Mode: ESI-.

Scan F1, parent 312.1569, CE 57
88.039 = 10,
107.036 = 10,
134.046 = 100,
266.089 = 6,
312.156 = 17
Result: Ion C14H22N3O5-, likely [M-H]- of C14H23N3O5; structure open. A better scan would help confirm this. The spectrum may be mixed. tR 1.8 min.
Possible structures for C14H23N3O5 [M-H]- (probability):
CCC(C)C(NC(=O)C1CCC(=O)N1)C(=O)NC(C)C(=O)O (in silico) (0.09)
CC(C)CC(NC(=O)C1CCC(=O)N1)C(=O)NC(C)C(=O)O (in silico) (0.04)
other (0.87)

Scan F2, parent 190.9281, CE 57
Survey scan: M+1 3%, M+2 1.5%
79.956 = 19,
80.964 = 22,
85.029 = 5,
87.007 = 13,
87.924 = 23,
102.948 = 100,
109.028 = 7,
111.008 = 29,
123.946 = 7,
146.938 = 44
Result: Likely inorganic or metal-containing ion. tR 1.8 min.

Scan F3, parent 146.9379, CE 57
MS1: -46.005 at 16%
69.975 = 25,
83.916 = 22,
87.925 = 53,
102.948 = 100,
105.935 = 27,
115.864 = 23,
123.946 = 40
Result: Probably not a sample metabolite as such: iron adduct ion, FeC2H3O4-. tR 1.9 min.

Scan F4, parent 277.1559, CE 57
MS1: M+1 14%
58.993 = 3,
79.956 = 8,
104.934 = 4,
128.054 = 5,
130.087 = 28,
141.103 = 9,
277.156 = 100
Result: Tentatively H-Phe-Leu-OH, CC(C)CC(NC(=O)C(N)Cc1ccccc1)C(=O)O or a related isomer (C15H22N2O3, [M-H]-). Class: Carboxylic acids and derivatives. A better scan would help confirm this. tR 1.9 min.
Possible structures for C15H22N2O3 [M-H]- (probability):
H-Phe-Leu-OH, CC(C)CC(NC(=O)C(N)Cc1ccccc1)C(=O)O (0.26)
Phenylalanylisoleucine, CCC(C)C(NC(=O)C(N)Cc1ccccc1)C(=O)O (0.18)
other (0.56)

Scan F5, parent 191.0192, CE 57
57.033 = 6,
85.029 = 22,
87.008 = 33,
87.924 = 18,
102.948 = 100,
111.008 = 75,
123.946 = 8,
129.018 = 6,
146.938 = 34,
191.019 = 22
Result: Composition C6H7O7-; not identified further. A better scan would help confirm this. Some main peaks are unassigned, so the spectrum may be mixed. tR 1.9 min.

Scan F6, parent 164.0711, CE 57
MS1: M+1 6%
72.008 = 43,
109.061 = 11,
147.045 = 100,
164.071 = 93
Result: Precursor loses NH3 to 147.045. Ion C9H10NO2-, likely [M-H]- of C9H11NO2; structure open. tR 2.0 min.

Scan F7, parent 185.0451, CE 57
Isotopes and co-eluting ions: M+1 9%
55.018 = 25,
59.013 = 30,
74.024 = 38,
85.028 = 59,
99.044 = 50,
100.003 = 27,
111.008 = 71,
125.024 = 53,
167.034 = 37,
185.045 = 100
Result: Precursor loses H2O to 167.034, C2H4O2 to 125.024, C3H2O3 to 99.044. Candidate ion formulas, none certain: C8H9O5- (83% of fragment height). The first would be C8H10O5 as [M-H]-. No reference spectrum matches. tR 2.0 min.

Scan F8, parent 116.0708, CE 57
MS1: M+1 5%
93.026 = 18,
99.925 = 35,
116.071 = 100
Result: Composition C5H10NO2-; not identified further. A better scan would help confirm this. tR 2.0 min.

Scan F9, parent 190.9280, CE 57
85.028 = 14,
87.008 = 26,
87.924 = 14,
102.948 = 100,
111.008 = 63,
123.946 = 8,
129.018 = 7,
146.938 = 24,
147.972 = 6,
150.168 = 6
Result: Likely inorganic or metal-containing ion. tR 2.0 min.

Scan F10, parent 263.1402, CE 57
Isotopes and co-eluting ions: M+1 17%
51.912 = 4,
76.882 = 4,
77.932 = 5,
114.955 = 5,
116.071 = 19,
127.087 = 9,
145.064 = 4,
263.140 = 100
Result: Likely Phenylalanylvaline, CC(C)C(NC(=O)C(N)Cc1ccccc1)C(=O)O or a close isomer (C14H20N2O3, [M-H]-). Class: Carboxylic acids and derivatives. A better scan would help confirm this. tR 2.0 min.
Possible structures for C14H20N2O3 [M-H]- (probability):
Phenylalanylvaline, CC(C)C(NC(=O)C(N)Cc1ccccc1)C(=O)O (0.72)
other (0.28)

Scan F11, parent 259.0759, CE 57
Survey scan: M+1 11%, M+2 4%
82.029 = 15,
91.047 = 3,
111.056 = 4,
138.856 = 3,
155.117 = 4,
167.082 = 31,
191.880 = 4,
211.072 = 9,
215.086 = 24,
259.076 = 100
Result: Precursor loses CO2 to 215.086, CH4S to 211.072. Assigned ions: 215.086 C9H15N2O2S-, 167.082 C8H11N2O2-, 82.029 C4H4NO-. Tentatively PyroGlu-Met, CSCCC(NC(=O)C1CCC(=O)N1)C(=O)O or a related isomer (C10H16N2O4S, [M-H]-). Class: Carboxylic acids and derivatives. tR 2.0 min.
Possible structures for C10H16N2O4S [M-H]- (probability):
PyroGlu-Met, CSCCC(NC(=O)C1CCC(=O)N1)C(=O)O (0.70)
other (0.30)

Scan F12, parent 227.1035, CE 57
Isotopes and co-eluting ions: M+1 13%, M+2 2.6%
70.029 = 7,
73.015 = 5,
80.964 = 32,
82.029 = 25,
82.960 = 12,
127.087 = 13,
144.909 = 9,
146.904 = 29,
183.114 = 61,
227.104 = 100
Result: Precursor loses CO2 to 183.114. Tentatively Pyroglutamylvaline, CC(C)C(NC(=O)C1CCC(=O)N1)C(=O)O or a related isomer (C10H16N2O4, [M-H]-). Class: Carboxylic acids and derivatives. tR 2.0 min.
Possible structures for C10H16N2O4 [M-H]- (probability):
Pyroglutamylvaline, CC(C)C(NC(=O)C1CCC(=O)N1)C(=O)O (0.61)
CC(C)C(N)C(=O)N1C(=O)CCC1C(=O)O (0.03)
2-[(5-oxopyrrolidine-2-carbonyl)amino]pentanoic acid, CCCC(NC(=O)C1CCC(=O)N1)C(=O)O (0.03)
other (0.33)

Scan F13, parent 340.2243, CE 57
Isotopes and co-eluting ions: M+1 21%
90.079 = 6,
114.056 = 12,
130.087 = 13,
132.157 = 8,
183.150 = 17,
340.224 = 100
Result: Tentatively diprotin A, CCC(C)C(N)C(=O)N1CCCC1C(=O)NC(C(=O)O)C(C)CC or a related isomer (C17H31N3O4, [M-H]-). tR 2.1 min.
Possible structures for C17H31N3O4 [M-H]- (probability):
diprotin A, CCC(C)C(N)C(=O)N1CCCC1C(=O)NC(C(=O)O)C(C)CC (0.47)
other (0.53)

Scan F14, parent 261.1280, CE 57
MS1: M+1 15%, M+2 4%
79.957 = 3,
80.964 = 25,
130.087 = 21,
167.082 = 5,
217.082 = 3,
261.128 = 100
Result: Main product ions: 130.087 C6H12NO2-, 80.964 HO3S-. Tentative composition C11H21N2O3S-. tR 2.1 min.
Possible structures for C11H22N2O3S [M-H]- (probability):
methionylisoleucine, CCC(C)C(NC(=O)C(N)CCSC)C(=O)O (0.15)
Met-Leu, CSCCC(N)C(=O)NC(CC(C)C)C(=O)O (0.07)
other (0.78)

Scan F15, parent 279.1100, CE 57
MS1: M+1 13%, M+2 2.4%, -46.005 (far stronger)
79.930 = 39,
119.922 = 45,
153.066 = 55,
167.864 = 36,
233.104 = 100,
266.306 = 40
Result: Precursor loses CH2O2 to 233.104. Tentative composition C12H15N4O4-. Some main peaks are unassigned, so the spectrum may be mixed. tR 2.1 min.

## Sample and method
Mass spectrometer: Thermo Q Exactive HF hybrid Orbitrap
Sample: run type: medium control; material: bacterial growth medium; medium: Brain Heart Infusion; treatment: Acebutololhydrochloride; dose: 20 µM; sample source: bacterial growth media
Dataset: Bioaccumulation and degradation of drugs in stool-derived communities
